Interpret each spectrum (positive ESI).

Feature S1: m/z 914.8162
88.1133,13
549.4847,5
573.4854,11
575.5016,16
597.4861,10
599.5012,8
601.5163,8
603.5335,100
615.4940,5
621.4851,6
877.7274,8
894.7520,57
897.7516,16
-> Ion formula probably C58H108NO6+. Observed at 10.0 min.
Fragment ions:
m/z 549.4847 C35H65O4+
m/z 573.4854 C37H65O4+
m/z 575.5016 C37H67O4+
m/z 599.5012 C39H67O4+
m/z 601.5163 C39H69O4+
m/z 603.5335 C39H71O4+
m/z 615.4940 C39H67O5+

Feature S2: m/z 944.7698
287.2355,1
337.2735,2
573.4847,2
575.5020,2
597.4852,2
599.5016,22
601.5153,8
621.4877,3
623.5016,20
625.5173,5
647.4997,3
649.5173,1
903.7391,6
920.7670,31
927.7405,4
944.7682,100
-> The ion is C61H102NO6+. Confidence 0.97. Observed at 10.0 min.
Fragment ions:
m/z 287.2355 C20H31O+
m/z 337.2735 C21H37O3+
m/z 573.4847 C37H65O4+
m/z 575.5020 C37H67O4+
m/z 597.4852 C39H65O4+
m/z 599.5016 C39H67O4+
m/z 601.5153 C39H69O4+
m/z 621.4877 C41H65O4+
m/z 623.5016 C41H67O4+
m/z 625.5173 C41H69O4+
m/z 647.4997 C43H67O4+
m/z 649.5173 C43H69O4+
m/z 903.7391 C59H99O6+
m/z 927.7405 C61H99O6+
m/z 944.7682 C61H102NO6+ precursor

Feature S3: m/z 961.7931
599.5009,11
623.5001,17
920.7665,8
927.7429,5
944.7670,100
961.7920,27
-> Ion formula probably C61H105N2O6+. This ion alone may not settle the call. Confidence 0.89. Observed at 10.1 min.
Fragment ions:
m/z 920.7665 C59H102NO6+
m/z 944.7670 C61H102NO6+
m/z 961.7920 C61H105N2O6+ precursor

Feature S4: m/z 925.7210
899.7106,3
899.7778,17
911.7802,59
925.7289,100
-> Ion formula probably C59H98NaO6+. A better scan would help confirm this. Observed at 10.1 min.

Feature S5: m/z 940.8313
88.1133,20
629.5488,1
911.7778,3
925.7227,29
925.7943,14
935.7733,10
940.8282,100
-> Ion formula probably C60H110NO6+. A better scan would help confirm this. Observed at 10.1 min.

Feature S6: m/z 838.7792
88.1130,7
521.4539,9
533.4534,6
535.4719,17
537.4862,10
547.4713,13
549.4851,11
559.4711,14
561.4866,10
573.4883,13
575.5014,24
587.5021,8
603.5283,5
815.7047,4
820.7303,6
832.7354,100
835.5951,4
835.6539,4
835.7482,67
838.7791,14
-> Ion formula probably C52H104NO6+. A better scan would help confirm this. Much of the strong signal is not assigned to this ion. Observed at 10.1 min.

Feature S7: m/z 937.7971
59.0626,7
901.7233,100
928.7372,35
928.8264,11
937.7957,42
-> The ion is C59H105N2O6+. This ion alone may not settle the call. Much of the strong signal is not assigned to this ion. Observed at 10.1 min.

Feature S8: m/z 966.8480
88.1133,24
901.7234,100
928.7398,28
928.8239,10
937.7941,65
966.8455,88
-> Ion formula probably C62H112NO6+. Much of the strong signal is not assigned to this ion. Observed at 10.1 min.

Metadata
Run type: pooled QC
Data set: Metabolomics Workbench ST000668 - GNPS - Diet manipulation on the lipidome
